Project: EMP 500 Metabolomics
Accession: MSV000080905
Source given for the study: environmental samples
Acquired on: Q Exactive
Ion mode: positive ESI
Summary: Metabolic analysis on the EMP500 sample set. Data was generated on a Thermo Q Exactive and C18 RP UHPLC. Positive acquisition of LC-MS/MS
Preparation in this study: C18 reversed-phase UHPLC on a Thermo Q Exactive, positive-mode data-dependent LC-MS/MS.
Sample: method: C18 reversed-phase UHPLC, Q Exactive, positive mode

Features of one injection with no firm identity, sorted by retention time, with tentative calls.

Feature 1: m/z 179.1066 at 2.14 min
56.9653 61
57.0339 62 C3H5O+
73.0286 100 C3H5O2+
95.0491 73 C6H7O+ (loss of C5H8O)
96.0681 68
105.0698 53 C8H9+ (loss of C3H6O2)
107.0491 57 C7H7O+ (loss of C4H8O)
133.1010 53 C10H13+ (loss of CH2O2)
161.0958 63 C11H13O+ (loss of H2O)
179.1069 75 C11H15O2+ (precursor)
Result: Ion C11H15O2+, likely [M+H]+ of C11H14O2; structure open. Estimated probability 0.82.

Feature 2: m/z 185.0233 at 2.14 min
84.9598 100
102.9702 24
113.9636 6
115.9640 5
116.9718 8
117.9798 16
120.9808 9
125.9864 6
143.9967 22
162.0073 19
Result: Likely calcium adduct ion: CaC5H9N2O3+. Estimated probability 0.93.

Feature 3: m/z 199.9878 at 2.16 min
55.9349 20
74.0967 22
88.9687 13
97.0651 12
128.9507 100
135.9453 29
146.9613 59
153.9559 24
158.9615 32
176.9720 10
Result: Reads as inorganic or metal-containing ion. Estimated probability 0.80.

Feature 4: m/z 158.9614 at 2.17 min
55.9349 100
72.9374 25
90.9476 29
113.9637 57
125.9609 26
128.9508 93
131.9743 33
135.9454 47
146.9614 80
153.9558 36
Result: Reads as inorganic or metal-containing ion. Estimated probability 0.80.

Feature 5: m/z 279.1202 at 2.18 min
57.0704 5 C4H9+
80.9479 10
84.9600 7
99.0445 7 C5H7O2+
133.1013 4 C10H13+
149.0233 25 C8H5O3+
175.1116 16 C12H15O+
218.1530 6
219.0991 53 C11H16NaO3+ (loss of C2H4O2)
279.1203 100 C13H20NaO5+ (precursor)
Result: Ion C13H20NaO5+, likely [M+Na]+ of C13H20O5; structure open. Estimated probability 0.70.

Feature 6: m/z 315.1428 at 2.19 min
69.0337 10 C4H5O+
86.0964 5
119.0860 5 C9H11+
133.0650 100 C9H9O+
134.0812 29
149.0597 8 C9H9O2+
151.1121 5 C10H15O+
163.1112 5 C11H15O+
198.1066 6
315.1407 29 C15H23O7+ (precursor)
Result: Ion C15H23O7+, likely [M+H]+ of C15H22O7; structure open. Likely class: Benzene and substituted derivatives. A better scan would help confirm this. Estimated probability 0.87.
Ranked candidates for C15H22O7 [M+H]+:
  [(2S,3R,4R,5R)-2,3,4,5,6-pentahydroxyhexyl] 4-ethylbenzoate, CCc1ccc(C(=O)OCC(O)C(O)C(O)C(O)CO)cc1: 0.28
  something else: 0.72

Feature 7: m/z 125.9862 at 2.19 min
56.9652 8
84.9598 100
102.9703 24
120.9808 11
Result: Likely calcium adduct ion: CaC3H4NO2+. Estimated probability 0.65.

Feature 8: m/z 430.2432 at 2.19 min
81.0702 10 C6H9+
84.0806 7 C5H10N+ tetrahydropyridinium (piperidine type)
102.0912 7 C5H12NO+
115.0392 13 C5H7O3+
123.1168 24 C9H15+
159.0653 29 C7H11O4+
216.1233 100 C10H18NO4+
217.1271 5
236.1506 5 C10H22NO5+
430.2433 38 C21H36NO8+ (precursor)
Result: [M+H]+ of C21H35NO8, probably COC(=O)CCC(=O)OCCN1C(C)(C)CC(OC(=O)CCC(=O)OC)CC1(C)C. Estimated probability 0.78.
Ranked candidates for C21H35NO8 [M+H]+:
  COC(=O)CCC(=O)OCCN1C(C)(C)CC(OC(=O)CCC(=O)OC)CC1(C)C: 0.78
  something else: 0.22

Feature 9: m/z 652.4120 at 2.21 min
87.0440 14 C4H7O2+
89.0598 100 C4H9O2+
133.0860 64 C6H13O3+
177.1120 14 C8H17O4+
Result: [M+NH4]+ of C28H58O15, probably HO-PEG14-OH, OCCOCCOCCOCCOCCOCCOCCOCCOCCOCCOCCOCCOCCOCCO. Likely class: Organooxygen compounds. Estimated probability 0.86.
Ranked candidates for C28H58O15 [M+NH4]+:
  HO-PEG14-OH, OCCOCCOCCOCCOCCOCCOCCOCCOCCOCCOCCOCCOCCOCCO: 0.86
  something else: 0.14

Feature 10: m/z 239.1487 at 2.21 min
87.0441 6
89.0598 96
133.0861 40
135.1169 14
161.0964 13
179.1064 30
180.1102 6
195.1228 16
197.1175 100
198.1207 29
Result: The ion is C10H23O6+. A better scan would help confirm this.

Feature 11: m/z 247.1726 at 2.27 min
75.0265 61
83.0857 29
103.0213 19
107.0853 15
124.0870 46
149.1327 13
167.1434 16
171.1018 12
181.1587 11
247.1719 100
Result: The ion at 124.0870 would be the monomer if this is a proton-bound dimer. By mass alone: 83.0857 C6H11+. Formula: undetermined. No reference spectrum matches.

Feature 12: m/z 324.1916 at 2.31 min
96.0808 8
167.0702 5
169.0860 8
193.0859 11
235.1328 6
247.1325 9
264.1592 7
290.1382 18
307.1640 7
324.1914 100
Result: Formula candidates: C16H26N3O4+ (87% of fragment height). The first would be C16H25N3O4 as [M+H]+. If C16H26N3O4+: fragments: 307.1640 C16H23N2O4+, 264.1592 C15H22NO3+, 247.1325 C15H19O3+, 235.1328 C14H19O3+, 193.0859 C11H13O3+, 169.0860 C9H13O3+, 167.0702 C9H11O3+, 96.0808 C6H10N+. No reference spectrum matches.

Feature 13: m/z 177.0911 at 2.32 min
55.9349 6
56.9653 7
91.0543 7 C7H7+ (loss of C4H6O2)
107.0492 6 C7H7O+ (loss of C4H6O)
119.0492 12 C8H7O+ (loss of C3H6O)
128.9508 14
131.0857 7 C10H11+ (loss of CH2O2)
135.0805 5 C9H11O+ (loss of C2H2O)
146.9618 9
177.0913 100 C11H13O2+ (precursor)
Result: The ion is C11H13O2+. Estimated probability 0.99.
Ranked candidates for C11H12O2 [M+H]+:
  Allyl phenylacetate, C=CCOC(=O)Cc1ccccc1: 0.25
  7-hydroxy-2,5-dimethyl-chromen, Cc1cc(O)cc2c1C=CC(C)O2: 0.17
  2,2-dimethyl-2H-chromen-5-ol, CC1(C)C=Cc2c(O)cccc2O1: 0.05
  something else: 0.53

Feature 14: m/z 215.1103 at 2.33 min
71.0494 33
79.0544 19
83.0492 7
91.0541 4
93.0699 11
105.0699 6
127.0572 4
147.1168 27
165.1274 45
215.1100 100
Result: Formula candidates: C11H19O2S+ (93% of fragment height). If C11H19O2S+: fragments: 165.1274 C11H17O+, 147.1168 C11H15+, 127.0572 C7H11S+, 105.0699 C8H9+, 93.0699 C7H9+, 91.0541 C7H7+, 83.0492 C5H7O+, 79.0544 C6H7+, 71.0494 C4H7O+. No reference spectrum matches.

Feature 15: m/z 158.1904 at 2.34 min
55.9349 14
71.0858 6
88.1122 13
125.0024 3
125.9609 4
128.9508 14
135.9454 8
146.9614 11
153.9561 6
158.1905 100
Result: Tentative composition C10H24N+. This spectrum alone may not be enough to confirm it.
